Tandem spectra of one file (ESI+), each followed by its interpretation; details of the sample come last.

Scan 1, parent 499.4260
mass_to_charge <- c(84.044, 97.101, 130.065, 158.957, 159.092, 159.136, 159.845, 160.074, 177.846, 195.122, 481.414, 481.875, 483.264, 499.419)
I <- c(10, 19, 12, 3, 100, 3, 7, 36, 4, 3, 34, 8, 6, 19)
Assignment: Likely N-behenoyl-5-hydroxytryptamide, CCCCCCCCCCCCCCCCCCCCCC(=O)NCCc1c[nH]c2ccc(O)cc12 or a close isomer (C32H54N2O2, [M+H]+). Estimated probability 0.71. RT 432 s.
Annotated peaks: 84.044 C4H6NO+; 97.101 C7H13+; 130.065 C9H8N+; 159.092 C10H11N2+; 481.414 C32H53N2O+ loss of H2O; 499.419 C32H55N2O2+ (precursor)
Ranked candidates for C32H54N2O2 [M+H]+: N-behenoyl-5-hydroxytryptamide, CCCCCCCCCCCCCCCCCCCCCC(=O)NCCc1c[nH]c2ccc(O)cc12 0.31; not listed 0.69

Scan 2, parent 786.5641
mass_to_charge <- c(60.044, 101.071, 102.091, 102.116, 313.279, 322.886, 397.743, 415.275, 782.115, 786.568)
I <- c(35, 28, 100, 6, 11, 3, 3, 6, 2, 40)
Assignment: Fragments with one fitting formula: 101.071 C4H9N2O+, 60.044 C2H6NO+. RT 442 s.

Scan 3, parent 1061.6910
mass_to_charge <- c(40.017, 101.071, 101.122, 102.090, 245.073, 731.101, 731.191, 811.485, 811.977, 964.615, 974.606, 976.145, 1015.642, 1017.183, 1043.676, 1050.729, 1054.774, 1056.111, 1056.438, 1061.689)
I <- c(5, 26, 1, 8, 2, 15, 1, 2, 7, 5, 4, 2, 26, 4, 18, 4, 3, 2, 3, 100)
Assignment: Mass differences fit H2O to 1043.676. Fragments with one fitting formula: 101.071 C4H9N2O+. RT 434 s.

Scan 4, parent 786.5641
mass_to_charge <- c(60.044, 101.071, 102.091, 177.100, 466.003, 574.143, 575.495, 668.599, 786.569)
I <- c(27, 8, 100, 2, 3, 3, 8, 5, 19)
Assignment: Fragments with one fitting formula: 102.091 C5H12NO+, 101.071 C4H9N2O+, 60.044 C2H6NO+. RT 445 s.

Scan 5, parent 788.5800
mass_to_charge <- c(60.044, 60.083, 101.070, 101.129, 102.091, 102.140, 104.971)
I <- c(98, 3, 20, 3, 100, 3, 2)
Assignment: Fragments with one fitting formula: 102.091 C5H12NO+, 60.044 C2H6NO+. RT 433 s.

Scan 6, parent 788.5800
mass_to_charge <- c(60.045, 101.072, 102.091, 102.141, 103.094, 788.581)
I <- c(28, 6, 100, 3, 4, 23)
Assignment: Fragments with one fitting formula: 102.091 C5H12NO+, 60.045 C2H6NO+. RT 440 s.

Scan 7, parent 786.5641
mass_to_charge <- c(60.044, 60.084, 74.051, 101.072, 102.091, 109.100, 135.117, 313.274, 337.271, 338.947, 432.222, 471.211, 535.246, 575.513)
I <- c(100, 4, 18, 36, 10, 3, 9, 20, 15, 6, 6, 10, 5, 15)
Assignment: A weak lead: PS 37:1, C43H82NO10P, [M+H-H2O]+. Estimated probability 0.55. RT 445 s.
Annotated peaks: 60.044 C2H6NO+; 102.091 C5H12NO+; 135.117 C10H15+; 313.274 C19H37O3+

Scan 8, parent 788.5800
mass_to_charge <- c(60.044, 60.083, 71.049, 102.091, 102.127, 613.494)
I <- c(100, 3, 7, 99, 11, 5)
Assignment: Fragments with one fitting formula: 102.091 C5H12NO+, 71.049 C4H7O+, 60.044 C2H6NO+. RT 439 s.

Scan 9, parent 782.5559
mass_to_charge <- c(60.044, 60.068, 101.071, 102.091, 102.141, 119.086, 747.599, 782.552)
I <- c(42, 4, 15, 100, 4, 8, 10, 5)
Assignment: Fragments with one fitting formula: 119.086 C9H11+, 102.091 C5H12NO+, 101.071 C4H9N2O+, 60.044 C2H6NO+. RT 431 s.

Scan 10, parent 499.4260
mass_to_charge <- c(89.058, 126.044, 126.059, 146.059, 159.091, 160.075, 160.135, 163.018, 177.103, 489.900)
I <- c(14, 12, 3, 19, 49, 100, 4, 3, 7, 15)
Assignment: [M+H]+ of C32H54N2O2; a weak lead is N-behenoyl-5-hydroxytryptamide, CCCCCCCCCCCCCCCCCCCCCC(=O)NCCc1c[nH]c2ccc(O)cc12 or something close to it. Likely class: Indoles and derivatives. Estimated probability 0.59. RT 432 s.
Annotated peaks: 146.059 C9H8NO+; 159.091 C10H11N2+; 160.075 C10H10NO+; 177.103 C10H13N2O+
Ranked candidates for C32H54N2O2 [M+H]+: N-behenoyl-5-hydroxytryptamide, CCCCCCCCCCCCCCCCCCCCCC(=O)NCCc1c[nH]c2ccc(O)cc12 0.17; not listed 0.83

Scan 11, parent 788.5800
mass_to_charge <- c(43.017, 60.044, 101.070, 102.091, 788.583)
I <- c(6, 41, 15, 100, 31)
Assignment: Fragments with one fitting formula: 102.091 C5H12NO+, 101.070 C4H9N2O+, 60.044 C2H6NO+. RT 432 s.

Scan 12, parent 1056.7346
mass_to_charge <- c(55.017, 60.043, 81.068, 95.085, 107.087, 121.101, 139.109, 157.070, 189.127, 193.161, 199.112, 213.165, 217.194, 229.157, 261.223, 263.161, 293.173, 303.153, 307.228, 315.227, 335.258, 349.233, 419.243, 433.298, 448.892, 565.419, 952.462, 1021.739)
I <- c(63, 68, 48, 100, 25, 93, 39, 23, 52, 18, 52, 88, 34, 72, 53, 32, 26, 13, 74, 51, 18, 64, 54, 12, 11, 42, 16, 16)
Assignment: Fragments with one fitting formula: 121.101 C9H13+, 95.085 C7H11+. RT 431 s.

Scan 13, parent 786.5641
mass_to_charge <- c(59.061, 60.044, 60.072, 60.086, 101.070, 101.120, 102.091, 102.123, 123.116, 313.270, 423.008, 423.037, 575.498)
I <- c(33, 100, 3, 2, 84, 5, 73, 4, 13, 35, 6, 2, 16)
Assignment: Fragments with one fitting formula: 123.116 C9H15+, 102.091 C5H12NO+, 101.070 C4H9N2O+, 60.044 C2H6NO+. RT 442 s.

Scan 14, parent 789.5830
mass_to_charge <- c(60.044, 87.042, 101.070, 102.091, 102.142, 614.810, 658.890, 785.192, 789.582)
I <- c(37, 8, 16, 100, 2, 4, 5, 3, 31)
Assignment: Fragments with one fitting formula: 102.091 C5H12NO+, 101.070 C4H9N2O+, 60.044 C2H6NO+. RT 441 s.

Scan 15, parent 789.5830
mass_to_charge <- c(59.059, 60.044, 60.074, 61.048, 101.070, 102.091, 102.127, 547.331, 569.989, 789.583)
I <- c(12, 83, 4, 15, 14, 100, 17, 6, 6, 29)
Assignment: Fragments with one fitting formula: 102.127 C6H16N+, 102.091 C5H12NO+, 101.070 C4H9N2O+, 60.044 C2H6NO+. RT 440 s.

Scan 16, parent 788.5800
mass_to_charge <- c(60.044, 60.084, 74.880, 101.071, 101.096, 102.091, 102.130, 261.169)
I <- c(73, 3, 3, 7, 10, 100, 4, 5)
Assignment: Fragments with one fitting formula: 102.091 C5H12NO+, 101.096 C6H13O+, 101.071 C4H9N2O+. RT 431 s.

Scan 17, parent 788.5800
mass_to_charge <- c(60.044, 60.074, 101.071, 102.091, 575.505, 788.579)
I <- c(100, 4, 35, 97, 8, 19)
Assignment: Fragments with one fitting formula: 102.091 C5H12NO+, 101.071 C4H9N2O+, 60.044 C2H6NO+. RT 430 s.

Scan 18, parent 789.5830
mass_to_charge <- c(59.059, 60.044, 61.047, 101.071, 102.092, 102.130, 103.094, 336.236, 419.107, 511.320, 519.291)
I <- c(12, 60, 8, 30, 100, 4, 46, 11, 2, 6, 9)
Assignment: Fragments with one fitting formula: 101.071 C4H9N2O+, 60.044 C2H6NO+. RT 441 s.

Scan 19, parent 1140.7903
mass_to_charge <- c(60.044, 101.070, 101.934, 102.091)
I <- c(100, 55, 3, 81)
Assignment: Fragments with one fitting formula: 102.091 C5H12NO+, 60.044 C2H6NO+. RT 432 s.

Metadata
Sample origin: Thapsia garganica
Preparation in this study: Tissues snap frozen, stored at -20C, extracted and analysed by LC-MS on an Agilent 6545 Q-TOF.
Dataset: Thapsia Chemical Defense
MassIVE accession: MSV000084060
